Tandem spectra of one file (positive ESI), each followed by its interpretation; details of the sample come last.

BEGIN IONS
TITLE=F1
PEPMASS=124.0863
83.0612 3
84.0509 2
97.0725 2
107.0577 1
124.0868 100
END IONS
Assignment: The ion is C6H10N3+. Observed at 8.7 min.

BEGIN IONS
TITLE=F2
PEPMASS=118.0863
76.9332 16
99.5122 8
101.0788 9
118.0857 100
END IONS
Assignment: Best ion formula, uncertain: C5H12NO2+. This scan alone may not settle the call. Observed at 8.7 min.

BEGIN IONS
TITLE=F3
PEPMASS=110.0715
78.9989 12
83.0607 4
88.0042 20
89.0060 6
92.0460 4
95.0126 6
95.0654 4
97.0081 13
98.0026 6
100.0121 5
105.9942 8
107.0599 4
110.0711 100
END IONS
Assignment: Best ion formula, uncertain: C5H8N3+. Observed at 9.2 min.

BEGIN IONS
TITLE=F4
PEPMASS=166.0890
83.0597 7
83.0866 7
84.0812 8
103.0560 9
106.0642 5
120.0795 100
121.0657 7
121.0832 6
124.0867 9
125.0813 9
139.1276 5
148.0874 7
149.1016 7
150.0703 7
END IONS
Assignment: Low-mass fragments fit 121.0657 C8H9O+. Observed at 8.4 min.

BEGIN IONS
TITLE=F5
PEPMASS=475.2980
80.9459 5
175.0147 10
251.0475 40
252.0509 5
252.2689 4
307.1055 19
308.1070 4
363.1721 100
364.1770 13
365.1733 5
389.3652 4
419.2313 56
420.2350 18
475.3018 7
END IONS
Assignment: [M+H]+ of C28H43O4P; best candidate, uncertain: bis(2,4-ditert-butylphenyl) hydrogen phosphate, CC(C)(C)c1ccc(OP(=O)(O)Oc2ccc(C(C)(C)C)cc2C(C)(C)C)c(C(C)(C)C)c1. Likely class: Organic phosphoric acids and derivatives. (p = 0.51). Observed at 6.5 min.
Fragment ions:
  419.2313 C24H36O4P+
  363.1721 C20H28O4P+
  175.0147 C6H8O4P+
Structure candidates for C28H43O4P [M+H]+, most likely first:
  0.51 bis(2,4-ditert-butylphenyl) hydrogen phosphate, CC(C)(C)c1ccc(OP(=O)(O)Oc2ccc(C(C)(C)C)cc2C(C)(C)C)c(C(C)(C)C)c1
  0.49 none of these

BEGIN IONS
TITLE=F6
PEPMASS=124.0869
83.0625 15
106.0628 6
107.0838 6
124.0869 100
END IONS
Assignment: The ion is C6H10N3+. Observed at 7.1 min.

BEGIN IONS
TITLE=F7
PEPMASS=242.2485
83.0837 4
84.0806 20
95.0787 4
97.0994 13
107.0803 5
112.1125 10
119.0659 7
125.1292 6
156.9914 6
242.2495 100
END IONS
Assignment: Low-mass fragments fit 112.1125 C7H14N+, 84.0806 C5H10N+. Possible markers: 84.0806 (lysine or pipecolate immonium). Observed at 6.6 min.

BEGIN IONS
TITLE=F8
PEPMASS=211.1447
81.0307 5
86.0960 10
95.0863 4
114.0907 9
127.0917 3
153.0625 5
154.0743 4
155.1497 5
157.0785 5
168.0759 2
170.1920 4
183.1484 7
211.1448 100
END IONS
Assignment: Tentatively Cyclo(proline-leucine), CC(C)CC1NC(=O)C2CCCN2C1=O or a related isomer (C11H18N2O2, [M+H]+). Likely class: Carboxylic acids and derivatives. (p = 0.63). Observed at 7.7 min.
Fragment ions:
  211.1448 C11H19N2O2+ (precursor)
  183.1484 C10H19N2O+
  154.0743 C7H10N2O2+•
  114.0907 C6H12NO+
  95.0863 C7H11+
  86.0960 C5H12N+
Structure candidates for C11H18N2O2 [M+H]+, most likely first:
  0.43 Cyclo(proline-leucine), CC(C)CC1NC(=O)C2CCCN2C1=O
  0.10 CCCCC1NC(=O)C2CCCN2C1=O
  0.47 none of these

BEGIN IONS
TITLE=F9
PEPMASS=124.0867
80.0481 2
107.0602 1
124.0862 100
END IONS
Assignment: C6H10N3+; most likely C6H9N3 as [M+H]+. No structure assigned. This scan alone may not settle the call. (p = 0.87). Observed at 8.3 min.
Fragment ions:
  124.0862 C6H10N3+ (precursor)
  107.0602 C6H7N2+
  80.0481 C5H6N+
Structure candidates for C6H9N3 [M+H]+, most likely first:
  0.34 benzene-1,2,4-triamine, Nc1ccc(N)c(N)c1
  0.06 benzene-1,2,3-triamine, Nc1cccc(N)c1N
  0.60 none of these

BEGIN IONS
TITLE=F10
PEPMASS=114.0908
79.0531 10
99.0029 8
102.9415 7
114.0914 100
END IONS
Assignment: Best ion formula, uncertain: C6H12NO+. Observed at 9.0 min.

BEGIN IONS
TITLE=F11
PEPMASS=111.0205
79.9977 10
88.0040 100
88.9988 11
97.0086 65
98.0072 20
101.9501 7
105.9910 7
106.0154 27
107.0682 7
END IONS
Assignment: Best ion formula, uncertain: C2H8O3P+. This scan alone may not settle the call. Some main peaks are unassigned, so the spectrum may be mixed. Observed at 9.0 min.

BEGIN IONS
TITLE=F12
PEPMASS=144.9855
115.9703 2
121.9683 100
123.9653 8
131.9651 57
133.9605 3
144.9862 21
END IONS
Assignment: Reads as inorganic or metal-containing ion. This scan alone may not settle the call. (p = 0.66). Observed at 9.9 min.

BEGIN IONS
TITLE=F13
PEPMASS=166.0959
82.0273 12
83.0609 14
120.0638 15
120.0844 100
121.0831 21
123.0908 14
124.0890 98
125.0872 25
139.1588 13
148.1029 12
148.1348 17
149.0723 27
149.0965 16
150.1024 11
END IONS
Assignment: Losses from the precursor: HNCO to 123.0908. Low-mass fragments fit 123.0908 C7H11N2+, 83.0609 C4H7N2+. Observed at 9.6 min.

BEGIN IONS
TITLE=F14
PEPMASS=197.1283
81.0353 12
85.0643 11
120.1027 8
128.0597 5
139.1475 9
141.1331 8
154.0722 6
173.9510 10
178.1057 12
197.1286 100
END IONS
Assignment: Best ion formula, uncertain: C10H17N2O2+. Observed at 8.9 min.

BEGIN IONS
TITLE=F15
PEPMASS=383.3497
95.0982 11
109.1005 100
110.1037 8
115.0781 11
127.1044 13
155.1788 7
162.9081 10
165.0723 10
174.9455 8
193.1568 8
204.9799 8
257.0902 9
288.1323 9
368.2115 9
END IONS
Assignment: The ion is C24H47O3+. This scan alone may not settle the call. (p = 0.96). Observed at 7.0 min.
Fragment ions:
  193.1568 C13H21O+
  155.1788 C11H23+
  109.1005 C8H13+

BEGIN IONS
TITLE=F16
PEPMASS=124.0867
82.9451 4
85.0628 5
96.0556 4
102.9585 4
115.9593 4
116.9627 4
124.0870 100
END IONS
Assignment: C6H10N3+; most likely C6H9N3 as [M+H]+. No structure assigned. Observed at 7.6 min.

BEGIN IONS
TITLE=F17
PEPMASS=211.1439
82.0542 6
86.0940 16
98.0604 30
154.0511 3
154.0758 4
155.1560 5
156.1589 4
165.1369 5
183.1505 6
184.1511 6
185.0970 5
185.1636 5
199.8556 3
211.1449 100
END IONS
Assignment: C11H19N2O2+; most likely C11H18N2O2 as [M+H]+. No structure assigned. Observed at 7.2 min.

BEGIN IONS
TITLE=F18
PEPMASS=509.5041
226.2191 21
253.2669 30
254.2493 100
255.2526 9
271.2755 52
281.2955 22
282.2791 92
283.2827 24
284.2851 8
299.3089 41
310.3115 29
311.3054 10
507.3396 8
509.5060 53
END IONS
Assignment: Best ion formula, uncertain: C32H65N2O2+. This scan alone may not settle the call. Observed at 9.3 min.

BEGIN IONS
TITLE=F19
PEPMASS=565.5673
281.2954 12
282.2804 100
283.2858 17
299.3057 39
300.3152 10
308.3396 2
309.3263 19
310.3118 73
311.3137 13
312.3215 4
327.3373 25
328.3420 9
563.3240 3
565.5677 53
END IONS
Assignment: Likely N-[2-(hexadecanoylamino)ethyl]octadecanamide, CCCCCCCCCCCCCCCCCC(=O)NCCNC(=O)CCCCCCCCCCCCCCC or a close isomer (C36H72N2O2, [M+H]+). Likely class: Fatty Acyls. (p = 0.72). Observed at 9.5 min.
Fragment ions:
  565.5677 C36H73N2O2+ (precursor)
  327.3373 C20H43N2O+
  310.3118 C20H40NO+
  309.3263 C20H41N2+
  299.3057 C18H39N2O+
  282.2804 C18H36NO+
  281.2954 C18H37N2+
Structure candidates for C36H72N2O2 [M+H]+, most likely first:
  0.72 N-[2-(hexadecanoylamino)ethyl]octadecanamide, CCCCCCCCCCCCCCCCCC(=O)NCCNC(=O)CCCCCCCCCCCCCCC
  0.28 none of these

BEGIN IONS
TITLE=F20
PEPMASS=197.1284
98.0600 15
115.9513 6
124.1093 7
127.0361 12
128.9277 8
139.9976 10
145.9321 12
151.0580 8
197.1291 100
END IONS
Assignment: C10H17N2O2+; most likely C10H16N2O2 as [M+H]+. No structure assigned. Observed at 6.8 min.

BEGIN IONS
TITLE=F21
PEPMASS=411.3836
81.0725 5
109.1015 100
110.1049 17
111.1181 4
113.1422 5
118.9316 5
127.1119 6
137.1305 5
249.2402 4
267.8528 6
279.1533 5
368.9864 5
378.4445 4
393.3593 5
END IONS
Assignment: C26H51O3+; most likely C26H50O3 as [M+H]+. No structure assigned. This scan alone may not settle the call. (p = 0.72). Observed at 7.7 min.
Fragment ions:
  127.1119 C8H15O+
  109.1015 C8H13+
Structure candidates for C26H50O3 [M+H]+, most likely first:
  0.08 4-(oxolan-2-yl)butan-2-yl octadecanoate, CCCCCCCCCCCCCCCCCC(=O)OC(C)CCC1CCCO1
  0.07 octyl (Z,12R)-12-hydroxyoctadec-9-enoate, CCCCCCCCOC(=O)CCCCCCCC=CCC(O)CCCCCC
  0.85 none of these

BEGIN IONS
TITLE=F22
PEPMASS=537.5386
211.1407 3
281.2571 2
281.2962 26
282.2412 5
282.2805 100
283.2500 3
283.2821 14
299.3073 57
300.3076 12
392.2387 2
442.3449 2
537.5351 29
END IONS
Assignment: The ion is C34H69N2O2+. This scan alone may not settle the call. Observed at 7.4 min.

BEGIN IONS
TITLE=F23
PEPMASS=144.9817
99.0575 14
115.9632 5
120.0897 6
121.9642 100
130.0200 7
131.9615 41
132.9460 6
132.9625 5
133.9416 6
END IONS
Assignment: Best ion formula, uncertain: C2H7ClO3P+. This scan alone may not settle the call. Some main peaks are unassigned, so the spectrum may be mixed. Observed at 8.6 min.

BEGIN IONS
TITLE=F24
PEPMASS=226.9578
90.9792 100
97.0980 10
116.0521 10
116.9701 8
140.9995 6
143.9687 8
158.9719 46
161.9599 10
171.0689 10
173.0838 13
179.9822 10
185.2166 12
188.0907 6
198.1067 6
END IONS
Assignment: Reads as inorganic or metal-containing ion. This scan alone may not settle the call. (p = 0.75). Observed at 9.9 min.

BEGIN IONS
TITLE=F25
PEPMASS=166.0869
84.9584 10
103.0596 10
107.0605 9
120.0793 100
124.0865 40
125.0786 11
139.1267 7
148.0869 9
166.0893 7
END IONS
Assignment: Likely Phenylalanine, NC(Cc1ccccc1)C(=O)O (C9H11NO2, [M+H]+). (p = 0.89). Observed at 7.6 min.
Fragment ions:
  120.0793 C8H10N+ phenylalanine immonium
Structure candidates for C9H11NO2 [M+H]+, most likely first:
  0.89 Phenylalanine, NC(Cc1ccccc1)C(=O)O
  0.11 none of these

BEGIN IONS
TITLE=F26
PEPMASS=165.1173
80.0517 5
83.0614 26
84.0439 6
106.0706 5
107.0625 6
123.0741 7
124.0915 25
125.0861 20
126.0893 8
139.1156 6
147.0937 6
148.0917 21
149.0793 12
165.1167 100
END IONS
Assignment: Possibly a dimer of the ion at 83.0614. Observed at 10.0 min.

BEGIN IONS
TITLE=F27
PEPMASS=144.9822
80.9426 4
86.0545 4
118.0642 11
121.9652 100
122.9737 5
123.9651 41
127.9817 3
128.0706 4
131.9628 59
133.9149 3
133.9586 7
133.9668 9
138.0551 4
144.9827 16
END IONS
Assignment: Reads as inorganic or metal-containing ion. (p = 0.80). Observed at 9.3 min.

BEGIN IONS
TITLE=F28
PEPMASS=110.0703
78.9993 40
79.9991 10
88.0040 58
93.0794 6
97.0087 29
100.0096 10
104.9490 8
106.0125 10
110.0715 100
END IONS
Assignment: Best ion formula, uncertain: C5H8N3+. This scan alone may not settle the call. Some main peaks are unassigned, so the spectrum may be mixed. Observed at 9.2 min.

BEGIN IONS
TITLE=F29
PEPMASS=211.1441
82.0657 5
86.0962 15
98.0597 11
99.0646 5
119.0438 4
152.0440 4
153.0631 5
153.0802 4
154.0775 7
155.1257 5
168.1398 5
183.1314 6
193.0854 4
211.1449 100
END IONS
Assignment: C11H19N2O2+; most likely C11H18N2O2 as [M+H]+. No structure assigned. Observed at 8.8 min.

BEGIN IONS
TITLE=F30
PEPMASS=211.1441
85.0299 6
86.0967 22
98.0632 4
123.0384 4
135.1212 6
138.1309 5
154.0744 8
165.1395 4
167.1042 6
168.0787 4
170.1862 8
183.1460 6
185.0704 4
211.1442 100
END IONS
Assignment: C11H19N2O2+; most likely C11H18N2O2 as [M+H]+. No structure assigned. Observed at 8.3 min.

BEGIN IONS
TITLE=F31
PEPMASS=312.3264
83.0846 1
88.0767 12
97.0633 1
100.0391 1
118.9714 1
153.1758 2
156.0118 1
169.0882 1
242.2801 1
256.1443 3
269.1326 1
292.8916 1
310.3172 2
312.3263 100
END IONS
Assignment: Best ion formula, uncertain: C20H42NO+. Observed at 7.3 min.

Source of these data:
Organism listed for the study: Homo sapiens
MS platform: maXis
Study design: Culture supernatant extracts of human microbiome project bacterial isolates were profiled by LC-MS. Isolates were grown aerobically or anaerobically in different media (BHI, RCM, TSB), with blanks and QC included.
Medium: tryptic soy broth
Setting: anaerobic
Material: culture supernatant
Extract: SPE, 100% methanol elution
Method: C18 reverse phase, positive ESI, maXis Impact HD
Dataset: HMP cultures full set
